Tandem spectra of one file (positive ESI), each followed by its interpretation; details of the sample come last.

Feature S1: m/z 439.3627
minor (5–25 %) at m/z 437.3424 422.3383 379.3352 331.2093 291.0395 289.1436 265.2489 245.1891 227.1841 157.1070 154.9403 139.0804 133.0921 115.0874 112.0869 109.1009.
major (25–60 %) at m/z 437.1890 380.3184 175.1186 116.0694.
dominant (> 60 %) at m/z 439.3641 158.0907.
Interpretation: Likely the lipid FA 18:1 amide of arginine (C24H46N4O3, [M+H]+). Estimated probability 0.79. Eluted at 378 s.
Peak formulas, by exact mass: 439.3641 C24H47N4O3+ precursor; 422.3383 C24H44N3O3+ loss of NH3; 227.1841 C11H23N4O+; 175.1186 C6H15N4O2+; 158.0907 C6H12N3O2+; 157.1070 C6H13N4O+; 116.0694 C5H10NO2+; 112.0869 C5H10N3+; 109.1009 C8H13+

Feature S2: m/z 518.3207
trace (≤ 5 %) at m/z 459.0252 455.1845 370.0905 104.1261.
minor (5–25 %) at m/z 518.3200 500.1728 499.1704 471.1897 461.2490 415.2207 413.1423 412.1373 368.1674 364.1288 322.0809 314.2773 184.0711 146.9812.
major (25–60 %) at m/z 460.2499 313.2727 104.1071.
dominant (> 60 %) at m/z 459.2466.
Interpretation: Likely the lipid LPC 16:0 (C24H50NO7P, [M+Na]+). A better scan would help confirm this. Estimated probability 0.83. Eluted at 380 s.
Peak formulas, by exact mass: 518.3200 C24H50NNaO7P+ precursor; 459.2466 C21H41NaO7P+ loss of C3H9N; 415.2207 C19H37NaO6P+; 313.2727 C19H37O3+; 146.9812 C2H5NaO4P+; 104.1071 C5H14NO+

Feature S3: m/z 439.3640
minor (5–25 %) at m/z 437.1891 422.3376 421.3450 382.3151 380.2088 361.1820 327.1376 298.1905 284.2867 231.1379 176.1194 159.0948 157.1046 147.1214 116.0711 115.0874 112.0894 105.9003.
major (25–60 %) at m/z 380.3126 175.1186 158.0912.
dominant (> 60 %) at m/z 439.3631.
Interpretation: Likely the lipid FA 18:1 amide of arginine (C24H46N4O3, [M+H]+). Eluted at 381 s.

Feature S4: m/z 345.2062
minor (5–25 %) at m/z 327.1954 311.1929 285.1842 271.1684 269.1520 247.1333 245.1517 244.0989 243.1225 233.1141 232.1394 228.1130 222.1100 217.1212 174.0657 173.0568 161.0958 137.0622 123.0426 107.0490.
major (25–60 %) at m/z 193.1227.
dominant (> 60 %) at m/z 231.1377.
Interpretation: [M+H]+ of C21H28O4; best candidate, uncertain: 11-Nor-9-carboxy-.DELTA.9-THC, CCCCCc1cc(O)c2c(c1)OC(C)(C)C1CCC(C(=O)O)=CC21. Estimated probability 0.56. Eluted at 383 s.
Peak formulas, by exact mass: 327.1954 C21H27O3+ loss of H2O; 285.1842 C19H25O2+ loss of C2H4O2; 271.1684 C18H23O2+ loss of C3H6O2; 269.1520 C18H21O2+ loss of C3H8O2; 247.1333 C15H19O3+ loss of C6H10O; 245.1517 C16H21O2+; 231.1377 C15H19O2+; 228.1130 C15H16O2+•; 217.1212 C14H17O2+; 193.1227 C12H17O2+; 174.0657 C11H10O2+•; 161.0958 C11H13O+; 123.0426 C7H7O2+; 107.0490 C7H7O+
Ranked candidates for C21H28O4 [M+H]+: 11-Nor-9-carboxy-.DELTA.9-THC, CCCCCc1cc(O)c2c(c1)OC(C)(C)C1CCC(C(=O)O)=CC21 56%; C=C(C)C1CCC(C(=O)O)=CC1c1c(O)cc(CCCCC)cc1O 22%; not listed 22%

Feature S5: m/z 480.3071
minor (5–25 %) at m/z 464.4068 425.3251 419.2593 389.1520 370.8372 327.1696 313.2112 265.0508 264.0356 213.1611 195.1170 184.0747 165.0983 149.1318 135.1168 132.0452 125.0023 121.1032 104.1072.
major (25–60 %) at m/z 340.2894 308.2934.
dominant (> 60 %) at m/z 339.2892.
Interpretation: Best ion formula, uncertain: C23H47NO7P+. Estimated probability 0.80. Eluted at 393 s.
Peak formulas, by exact mass: 339.2892 C21H39O3+; 313.2112 C14H34O5P+; 308.2934 C20H38NO+; 213.1611 C16H21+; 195.1170 C15H15+; 184.0747 C12H10NO+; 149.1318 C11H17+; 135.1168 C10H15+; 104.1072 C5H14NO+

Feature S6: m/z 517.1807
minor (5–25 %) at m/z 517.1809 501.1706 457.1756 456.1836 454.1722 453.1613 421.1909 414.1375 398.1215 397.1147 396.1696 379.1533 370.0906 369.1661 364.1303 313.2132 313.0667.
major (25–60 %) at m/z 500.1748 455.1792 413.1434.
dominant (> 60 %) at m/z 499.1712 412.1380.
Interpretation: Losses from the precursor: H2O to 499.1712, CH2O2 + H2O to 453.1613. Ranked ion formulas (unconfirmed): C26H33N2O5S2+ (95% of fragment height). Eluted at 394 s.

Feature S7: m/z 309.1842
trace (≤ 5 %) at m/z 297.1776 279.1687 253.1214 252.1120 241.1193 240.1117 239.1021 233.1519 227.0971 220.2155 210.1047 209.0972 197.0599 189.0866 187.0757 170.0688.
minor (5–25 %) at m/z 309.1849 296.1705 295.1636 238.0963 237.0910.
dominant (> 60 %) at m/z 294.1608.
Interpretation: Best ion formula, uncertain: C21H25O2+. Estimated probability 0.64. Eluted at 394 s.
Peak formulas, by exact mass: 309.1849 C21H25O2+ precursor; 294.1608 C20H22O2+•; 237.0910 C16H13O2+ loss of C5H12

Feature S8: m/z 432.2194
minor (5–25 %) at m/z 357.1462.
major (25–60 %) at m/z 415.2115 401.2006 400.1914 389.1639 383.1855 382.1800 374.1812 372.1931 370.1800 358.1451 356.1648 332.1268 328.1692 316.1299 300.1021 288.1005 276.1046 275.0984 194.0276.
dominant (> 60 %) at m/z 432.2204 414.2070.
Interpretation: Losses from the precursor: H2O to 414.2070, CH4O to 400.1914. Eluted at 395 s.

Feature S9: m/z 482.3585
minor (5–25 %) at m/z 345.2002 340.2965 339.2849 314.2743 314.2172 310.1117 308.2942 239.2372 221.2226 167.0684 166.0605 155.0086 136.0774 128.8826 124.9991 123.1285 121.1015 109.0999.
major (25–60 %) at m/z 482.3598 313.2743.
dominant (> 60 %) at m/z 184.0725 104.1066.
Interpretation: Tentatively the lipid PC O-16:0 (C24H52NO6P, [M+H]+). A better scan would help confirm this. Estimated probability 0.56. Eluted at 396 s.
Peak formulas, by exact mass: 482.3598 C24H53NO6P+ precursor; 339.2849 C21H39O3+; 239.2372 C16H31O+; 184.0725 C5H15NO4P+; 167.0684 C9H11O3+; 155.0086 C3H8O5P+; 124.9991 C2H6O4P+; 121.1015 C9H13+; 109.0999 C8H13+; 104.1066 C5H14NO+

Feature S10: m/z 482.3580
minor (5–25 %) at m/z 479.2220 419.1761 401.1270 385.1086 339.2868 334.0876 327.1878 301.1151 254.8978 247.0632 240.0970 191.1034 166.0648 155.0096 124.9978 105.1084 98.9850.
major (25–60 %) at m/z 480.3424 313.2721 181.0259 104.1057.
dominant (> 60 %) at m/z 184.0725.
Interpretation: C24H53NO6P+; most likely C24H52NO6P as [M+H]+. No structure assigned. A better scan would help confirm this. Estimated probability 0.73. Eluted at 399 s.
Peak formulas, by exact mass: 339.2868 C21H39O3+; 313.2721 C19H37O3+; 240.0970 C8H19NO5P+; 184.0725 C5H15NO4P+; 181.0259 C5H10O5P+; 155.0096 C3H8O5P+; 104.1057 C5H14NO+

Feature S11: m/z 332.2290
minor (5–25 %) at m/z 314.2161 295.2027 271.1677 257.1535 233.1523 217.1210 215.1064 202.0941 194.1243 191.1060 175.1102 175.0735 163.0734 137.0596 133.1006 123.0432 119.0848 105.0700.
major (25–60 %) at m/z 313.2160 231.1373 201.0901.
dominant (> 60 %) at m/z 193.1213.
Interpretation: Losses from the precursor: H2O to 314.2161. Fragments with one fitting formula: 133.1006 C10H13+, 119.0848 C9H11+, 105.0700 C8H9+. Eluted at 401 s.

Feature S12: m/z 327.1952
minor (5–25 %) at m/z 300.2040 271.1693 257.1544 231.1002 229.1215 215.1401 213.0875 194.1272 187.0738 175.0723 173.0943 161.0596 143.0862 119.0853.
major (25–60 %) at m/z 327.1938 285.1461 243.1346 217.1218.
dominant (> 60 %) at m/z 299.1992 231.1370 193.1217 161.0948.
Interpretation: [M+H-H2O]+ of C21H28O4; best candidate, uncertain: 11-Nor-9-carboxy-.DELTA.9-THC, CCCCCc1cc(O)c2c(c1)OC(C)(C)C1CCC(C(=O)O)=CC21. Estimated probability 0.69. Eluted at 402 s.
Peak formulas, by exact mass: 327.1938 C21H27O3+ precursor; 299.1992 C20H27O2+ loss of CO; 285.1461 C18H21O3+ loss of C3H6; 271.1693 C18H23O2+ loss of C3H4O; 231.1370 C15H19O2+ loss of C6H8O; 231.1002 C14H15O3+ loss of C7H12; 229.1215 C15H17O2+ loss of C6H10O; 217.1218 C14H17O2+; 193.1217 C12H17O2+; 187.0738 C12H11O2+; 173.0943 C12H13O+; 161.0948 C11H13O+; 161.0596 C10H9O2+; 119.0853 C9H11+
Ranked candidates: 11-Nor-9-carboxy-.DELTA.9-THC, CCCCCc1cc(O)c2c(c1)OC(C)(C)C1CCC(C(=O)O)=CC21 as [M+H-H2O]+ 69%; CCCCCc1cc(O)c2c(c1)OC(=O)C13CCC(C=C21)C3(C)C as [M+H]+ 10%; C=C(C)C1CCC(C(=O)O)=CC1c1c(O)cc(CCCCC)cc1O as [M+H-H2O]+ 4%; not listed 17%

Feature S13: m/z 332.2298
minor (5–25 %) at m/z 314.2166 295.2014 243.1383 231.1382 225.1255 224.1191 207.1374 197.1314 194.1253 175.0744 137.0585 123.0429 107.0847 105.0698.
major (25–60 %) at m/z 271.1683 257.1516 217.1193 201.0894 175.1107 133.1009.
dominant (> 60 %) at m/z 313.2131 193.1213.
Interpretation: Fragments with one fitting formula: 133.1009 C10H13+, 107.0847 C8H11+, 105.0698 C8H9+. Eluted at 405 s.

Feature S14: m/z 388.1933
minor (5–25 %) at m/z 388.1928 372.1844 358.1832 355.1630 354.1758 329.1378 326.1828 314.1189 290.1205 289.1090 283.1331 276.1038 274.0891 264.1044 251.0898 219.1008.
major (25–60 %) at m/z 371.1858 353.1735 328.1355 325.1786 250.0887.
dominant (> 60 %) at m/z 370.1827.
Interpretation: Best ion formula, uncertain: C22H30NO3S+. Estimated probability 0.64. Eluted at 415 s.
Peak formulas, by exact mass: 388.1928 C22H30NO3S+ precursor; 370.1827 C22H28NO2S+ loss of H2O; 358.1832 C21H28NO2S+ loss of CH2O; 328.1355 C19H22NO2S+ loss of C3H8O; 325.1786 C21H25O3+ loss of CH5NS; 314.1189 C18H20NO2S+ loss of C4H10O; 290.1205 C16H20NO2S+ loss of C6H10O; 276.1038 C15H18NO2S+; 274.0891 C15H16NO2S+; 264.1044 C14H18NO2S+; 250.0887 C13H16NO2S+; 219.1008 C13H15O3+

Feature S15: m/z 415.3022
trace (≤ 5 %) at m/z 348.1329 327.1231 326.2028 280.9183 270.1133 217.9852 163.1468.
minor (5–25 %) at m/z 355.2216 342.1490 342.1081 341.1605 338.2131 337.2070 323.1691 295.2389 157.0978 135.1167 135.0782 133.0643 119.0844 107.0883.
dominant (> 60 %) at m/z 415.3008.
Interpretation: Fragments with one fitting formula: 163.1468 C12H19+, 135.1167 C10H15+, 119.0844 C9H11+. Eluted at 423 s.

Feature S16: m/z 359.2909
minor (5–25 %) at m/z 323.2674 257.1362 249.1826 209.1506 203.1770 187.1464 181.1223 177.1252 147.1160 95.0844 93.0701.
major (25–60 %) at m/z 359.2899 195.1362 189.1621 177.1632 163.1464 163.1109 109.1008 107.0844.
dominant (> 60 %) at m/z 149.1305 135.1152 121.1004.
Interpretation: [M+H-H2O]+ of C24H40O3; a weak lead is Lithocholic acid, CC(CCC(=O)O)C1CCC2C3CCC4CC(O)CCC4(C)C3CCC12C or something close to it. Likely class: Steroids and steroid derivatives. Estimated probability 0.53. Eluted at 434 s.
Peak formulas, by exact mass: 359.2899 C24H39O2+ precursor; 249.1826 C16H25O2+; 203.1770 C15H23+; 195.1362 C12H19O2+; 189.1621 C14H21+; 187.1464 C14H19+; 181.1223 C11H17O2+; 177.1632 C13H21+; 177.1252 C12H17O+; 163.1464 C12H19+; 163.1109 C11H15O+; 149.1305 C11H17+; 147.1160 C11H15+; 135.1152 C10H15+; 121.1004 C9H13+; 109.1008 C8H13+; 107.0844 C8H11+; 95.0844 C7H11+; 93.0701 C7H9+
Ranked candidates for C24H40O3 [M+H-H2O]+: Lithocholic acid, CC(CCC(=O)O)C1CCC2C3CCC4CC(O)CCC4(C)C3CCC12C 38%; CC(CCC(=O)O)C1CCC2C3CCC4CCCC(O)C4(C)C3CCC12C 4%; CC(CCC1CCC2C3CCC4CC(O)CCC4(C)C3CCC12C)C(=O)O 3%; not listed 55%

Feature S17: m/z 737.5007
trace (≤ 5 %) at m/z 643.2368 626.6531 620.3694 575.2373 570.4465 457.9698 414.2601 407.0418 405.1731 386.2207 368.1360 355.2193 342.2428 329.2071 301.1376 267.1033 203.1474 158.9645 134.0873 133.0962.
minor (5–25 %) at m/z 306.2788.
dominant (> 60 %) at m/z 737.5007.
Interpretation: Best ion formula, uncertain: C36H74NaO13+. This ion alone may not settle the call. Eluted at 442 s.

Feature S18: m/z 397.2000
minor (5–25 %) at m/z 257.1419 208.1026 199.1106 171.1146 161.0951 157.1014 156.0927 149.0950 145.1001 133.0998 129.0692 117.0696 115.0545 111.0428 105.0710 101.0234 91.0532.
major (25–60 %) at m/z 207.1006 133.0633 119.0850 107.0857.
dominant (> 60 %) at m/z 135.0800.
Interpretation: Best ion formula, uncertain: C24H29O5+. Estimated probability 0.74. Eluted at 445 s.
Peak formulas, by exact mass: 207.1006 C12H15O3+; 199.1106 C14H15O+; 171.1146 C13H15+; 161.0951 C11H13O+; 157.1014 C12H13+; 149.0950 C10H13O+; 145.1001 C11H13+; 135.0800 C9H11O+; 133.0998 C10H13+; 133.0633 C9H9O+; 129.0692 C10H9+; 119.0850 C9H11+; 117.0696 C9H9+; 115.0545 C9H7+; 111.0428 C6H7O2+; 107.0857 C8H11+; 101.0234 C4H5O3+; 91.0532 C7H7+

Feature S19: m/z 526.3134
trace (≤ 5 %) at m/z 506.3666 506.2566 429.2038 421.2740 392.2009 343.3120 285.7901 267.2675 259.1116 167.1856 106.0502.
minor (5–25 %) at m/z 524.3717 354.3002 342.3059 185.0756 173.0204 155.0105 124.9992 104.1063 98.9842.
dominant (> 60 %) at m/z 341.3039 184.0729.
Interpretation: Tentatively the lipid LPS 18:0 (C24H48NO9P, [M+H]+). Estimated probability 0.56. Eluted at 448 s.
Peak formulas, by exact mass: 392.2009 C14H35NO9P+; 354.3002 C21H40NO3+; 341.3039 C21H41O3+; 259.1116 C19H15O+; 184.0729 C5H15NO4P+; 173.0204 C3H10O6P+; 155.0105 C3H8O5P+; 124.9992 C2H6O4P+; 104.1063 C5H14NO+; 98.9842 H4O4P+

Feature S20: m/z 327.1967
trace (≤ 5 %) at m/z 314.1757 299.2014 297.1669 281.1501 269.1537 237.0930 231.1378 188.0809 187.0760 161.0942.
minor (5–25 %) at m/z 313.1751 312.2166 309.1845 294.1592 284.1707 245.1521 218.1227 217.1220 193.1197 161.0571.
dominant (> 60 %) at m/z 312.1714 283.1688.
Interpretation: Best ion formula, uncertain: C21H27O3+. Estimated probability 0.85. Eluted at 454 s.
Peak formulas, by exact mass: 312.1714 C20H24O3+•; 309.1845 C21H25O2+ loss of H2O; 283.1688 C19H23O2+ loss of C2H4O; 281.1501 C19H21O2+ loss of C2H6O; 245.1521 C16H21O2+ loss of C5H6O; 217.1220 C14H17O2+; 161.0942 C11H13O+

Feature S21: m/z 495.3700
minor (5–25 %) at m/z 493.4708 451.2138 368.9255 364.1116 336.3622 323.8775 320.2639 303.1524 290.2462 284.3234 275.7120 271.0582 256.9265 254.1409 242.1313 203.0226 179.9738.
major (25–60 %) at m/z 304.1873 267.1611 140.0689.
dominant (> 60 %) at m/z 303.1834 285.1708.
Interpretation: No confident match or formula. Eluted at 526 s.

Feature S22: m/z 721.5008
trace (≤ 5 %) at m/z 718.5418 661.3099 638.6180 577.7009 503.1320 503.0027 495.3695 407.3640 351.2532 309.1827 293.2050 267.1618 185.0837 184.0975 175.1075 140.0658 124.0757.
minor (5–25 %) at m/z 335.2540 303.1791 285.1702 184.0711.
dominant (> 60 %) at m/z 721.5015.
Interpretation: Fragments with one fitting formula: 124.0757 C7H10NO+. Eluted at 529 s.

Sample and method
Sample origin: Homo sapiens
Acquired on: maXis
Preparation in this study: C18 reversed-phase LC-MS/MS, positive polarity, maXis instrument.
Run details: material: stool; method: C18 LC-MS/MS, positive mode, maXis; clinical group: inflammatory bowel disease
Data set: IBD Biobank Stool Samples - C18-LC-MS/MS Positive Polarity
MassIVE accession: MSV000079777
